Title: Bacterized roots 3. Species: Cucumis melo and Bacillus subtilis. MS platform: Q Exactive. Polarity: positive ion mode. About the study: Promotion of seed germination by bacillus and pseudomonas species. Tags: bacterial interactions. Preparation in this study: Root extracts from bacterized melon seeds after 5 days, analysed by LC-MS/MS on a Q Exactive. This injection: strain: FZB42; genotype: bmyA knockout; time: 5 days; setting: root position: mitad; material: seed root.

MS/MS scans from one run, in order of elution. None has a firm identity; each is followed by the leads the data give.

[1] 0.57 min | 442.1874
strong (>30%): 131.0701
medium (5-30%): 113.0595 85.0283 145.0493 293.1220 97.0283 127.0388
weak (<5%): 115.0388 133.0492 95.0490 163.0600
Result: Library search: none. Formula candidates: C21H32NO7S+ 0.22. By mass alone: 131.0701 C6H11O3+, 127.0388 C6H7O3+, 113.0595 C6H9O2+, 97.0283 C5H5O2+, 85.0283 C4H5O2+.

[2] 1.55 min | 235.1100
strong (>30%): 189.0688 [C7H13N2O2S+ (loss of C2H6O)] 84.0807 [C5H10N+ (loss of C4H9NO3S)] 143.0634 [C6H11N2S+ (loss of C3H8O3)] 172.0787 [C8H14NOS+ (loss of CH5NO2)] 116.0526 [C5H10NS+ (loss of C4H9NO3)] 144.0475 [C6H10NOS+ (loss of C3H9NO2)]
medium (5-30%): 112.1118 [C7H14N+ (loss of C2H5NO3S)] 235.1107 [C9H19N2O3S+ (precursor)] 130.0861 [C6H12NO2+ (loss of C3H7NOS)]
weak (<5%): 127.0861 [C6H11N2O+ (loss of C3H8O2S)]
Result: Best ion formula, uncertain: C9H19N2O3S+. (p = 0.65)

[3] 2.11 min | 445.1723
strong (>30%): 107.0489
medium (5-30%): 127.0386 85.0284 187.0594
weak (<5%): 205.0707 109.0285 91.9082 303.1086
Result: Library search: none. Formula candidates: C21H25N4O7+ 0.15. By mass alone: 107.0489 C7H7O+, 85.0284 C4H5O2+.

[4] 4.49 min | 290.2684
strong (>30%): 290.2681 [C16H36NO3+ (precursor)] 242.2476 [C15H32NO+ (loss of CH4O2)]
medium (5-30%): 88.0757 [C4H10NO+] 122.0813 [C4H12NO3+ (loss of C12H24)]
weak (<5%): 118.0859 [C5H12NO2+ (loss of C11H24O)] 122.0887
Result: Ion formula C16H36NO3+; adduct and structure open. (p = 0.95).
Chance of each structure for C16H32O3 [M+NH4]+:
- 16-hydroxypalmitic acid, O=C(O)CCCCCCCCCCCCCCCO: 0.27
- not listed: 0.73

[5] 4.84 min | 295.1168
strong (>30%): 133.0646 [C9H9O+ (loss of C6H10O5)]
medium (5-30%): 87.0441 [C4H7O2+] 90.9765 80.9477
weak (<5%): 268.9890 88.0474 118.9268 98.0523 261.0101 177.2071
Result: Best ion formula, uncertain: C15H19O6+. (p = 0.70)

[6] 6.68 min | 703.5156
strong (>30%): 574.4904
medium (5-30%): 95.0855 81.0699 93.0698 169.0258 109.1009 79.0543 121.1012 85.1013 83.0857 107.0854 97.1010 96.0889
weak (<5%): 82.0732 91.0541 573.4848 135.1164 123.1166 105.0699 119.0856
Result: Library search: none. No formula scored well. By mass alone: 121.1012 C9H13+, 109.1009 C8H13+, 107.0854 C8H11+, 97.1010 C7H13+, 95.0855 C7H11+, 93.0698 C7H9+, 85.1013 C6H13+, 83.0857 C6H11+, 81.0699 C6H9+, 79.0543 C6H7+.

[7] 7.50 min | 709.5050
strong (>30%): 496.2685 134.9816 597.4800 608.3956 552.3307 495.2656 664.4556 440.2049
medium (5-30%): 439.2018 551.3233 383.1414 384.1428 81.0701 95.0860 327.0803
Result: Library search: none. No formula scored well. By mass alone: 95.0860 C7H11+, 81.0701 C6H9+.

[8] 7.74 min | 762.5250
strong (>30%): 573.4867 [C37H65O4+ (loss of C3H12NO6P)]
medium (5-30%): 184.0731 [C5H15NO4P+] 95.0854 [C7H11+] 81.0699 [C6H9+] 333.1488 [C22H21O3+] 83.0855 [C6H11+] 93.0695 [C7H9+] 334.1534 107.0857 [C8H11+]
weak (<5%): 85.1011 [C6H13+] 135.1166 [C10H15+] 313.2727 [C19H37O3+] 91.0542 [C7H7+] 121.1010 [C9H13+] 109.1012 [C8H13+] 79.0543 520.5364 298.6913 119.0851 619.8331 314.2680 149.9152
Result: Best ion formula, uncertain: C40H77NO10P+. A better scan would help confirm this. (p = 0.89)
